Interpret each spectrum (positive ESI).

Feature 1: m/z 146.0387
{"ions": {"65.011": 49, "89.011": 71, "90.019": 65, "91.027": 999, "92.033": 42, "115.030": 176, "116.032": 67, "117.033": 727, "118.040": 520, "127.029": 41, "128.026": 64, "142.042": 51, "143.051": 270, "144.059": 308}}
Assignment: Unassigned. RT 0.9 min.

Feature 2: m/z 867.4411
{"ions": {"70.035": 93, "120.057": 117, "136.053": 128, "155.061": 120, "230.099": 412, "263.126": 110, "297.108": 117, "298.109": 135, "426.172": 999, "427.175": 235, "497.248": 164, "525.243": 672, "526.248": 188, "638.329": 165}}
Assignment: Small ions: 155.061 C10H7N2+. RT 3.3 min.

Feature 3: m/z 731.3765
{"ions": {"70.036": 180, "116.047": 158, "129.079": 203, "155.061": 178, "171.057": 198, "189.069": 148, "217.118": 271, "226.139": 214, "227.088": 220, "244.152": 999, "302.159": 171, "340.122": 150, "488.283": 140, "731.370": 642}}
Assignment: Small ions: 155.061 C10H7N2+. RT 3.0 min.

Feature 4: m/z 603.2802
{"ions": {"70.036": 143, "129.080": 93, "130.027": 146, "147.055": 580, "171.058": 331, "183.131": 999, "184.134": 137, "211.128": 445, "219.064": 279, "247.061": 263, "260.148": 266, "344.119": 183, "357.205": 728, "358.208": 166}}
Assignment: No annotation. RT 2.5 min.

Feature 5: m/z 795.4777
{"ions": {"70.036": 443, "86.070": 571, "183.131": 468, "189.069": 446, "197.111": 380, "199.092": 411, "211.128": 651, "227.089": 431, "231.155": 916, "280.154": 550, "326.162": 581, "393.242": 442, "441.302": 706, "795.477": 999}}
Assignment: Not annotated. RT 3.6 min.

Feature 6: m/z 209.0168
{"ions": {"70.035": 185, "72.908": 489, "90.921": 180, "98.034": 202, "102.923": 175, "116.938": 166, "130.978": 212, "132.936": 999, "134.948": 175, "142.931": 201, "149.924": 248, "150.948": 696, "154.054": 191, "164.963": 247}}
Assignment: Likely inorganic or metal-containing ion. RT 9.6 min.

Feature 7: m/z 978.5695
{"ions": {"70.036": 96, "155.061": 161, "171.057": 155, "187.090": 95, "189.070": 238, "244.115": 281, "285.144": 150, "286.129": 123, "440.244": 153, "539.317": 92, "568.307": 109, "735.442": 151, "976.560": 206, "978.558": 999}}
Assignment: Small ions: 155.061 C10H7N2+. RT 2.9 min.

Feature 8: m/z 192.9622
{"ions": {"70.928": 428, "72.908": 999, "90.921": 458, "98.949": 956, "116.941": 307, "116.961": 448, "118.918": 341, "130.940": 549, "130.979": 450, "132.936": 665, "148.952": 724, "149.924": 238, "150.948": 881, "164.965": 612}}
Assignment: Likely inorganic or metal-containing ion. RT 9.5 min.

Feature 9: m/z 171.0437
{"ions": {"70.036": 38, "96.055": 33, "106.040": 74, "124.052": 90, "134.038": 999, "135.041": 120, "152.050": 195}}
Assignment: Small ions: 106.040 C5H4N3+. RT 0.3 min.

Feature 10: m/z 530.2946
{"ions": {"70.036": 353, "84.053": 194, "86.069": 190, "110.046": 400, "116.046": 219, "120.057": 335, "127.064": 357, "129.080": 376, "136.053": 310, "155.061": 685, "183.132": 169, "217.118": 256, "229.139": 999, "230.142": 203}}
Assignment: Small ions: 155.061 C10H7N2+. RT 3.2 min.

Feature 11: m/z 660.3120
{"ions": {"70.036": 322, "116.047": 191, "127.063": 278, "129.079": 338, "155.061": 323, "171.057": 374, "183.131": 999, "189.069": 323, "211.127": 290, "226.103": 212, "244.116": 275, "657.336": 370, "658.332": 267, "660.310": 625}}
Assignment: Small ions: 155.061 C10H7N2+. RT 2.6 min.

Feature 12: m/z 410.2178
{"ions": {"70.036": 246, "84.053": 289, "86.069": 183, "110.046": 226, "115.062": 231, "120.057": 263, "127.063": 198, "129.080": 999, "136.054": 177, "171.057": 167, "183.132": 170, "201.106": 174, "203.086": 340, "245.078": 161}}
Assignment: Unassigned. RT 2.5 min.

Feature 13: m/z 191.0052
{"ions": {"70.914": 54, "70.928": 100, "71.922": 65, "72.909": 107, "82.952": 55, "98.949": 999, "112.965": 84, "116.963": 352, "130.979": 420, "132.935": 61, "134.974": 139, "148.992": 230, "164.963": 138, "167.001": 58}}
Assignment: Likely inorganic or metal-containing ion. RT 10.0 min.

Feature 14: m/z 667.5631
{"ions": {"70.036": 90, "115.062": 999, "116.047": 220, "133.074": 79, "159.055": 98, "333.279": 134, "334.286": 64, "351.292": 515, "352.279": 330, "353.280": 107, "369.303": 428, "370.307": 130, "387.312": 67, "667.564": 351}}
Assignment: Formula candidates: C39H75N2O6+ (56% of fragment height). Top candidate: [M+H]+ of C39H74N2O6. If C39H75N2O6+: main product ions: 387.312 C22H43O5+, 333.279 C22H37O2+, 159.055 C9H7N2O+. RT 6.9 min.

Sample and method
Sample origin: Staphylococcus sp.
Instrument: impact HD
Medium: TSB
Setting: human skin isolate
Material: culture extract of skin isolate
Extract: SPE HLB, 100% MeOH elution
Title: Human Skin Microbiome Isolates
Keywords: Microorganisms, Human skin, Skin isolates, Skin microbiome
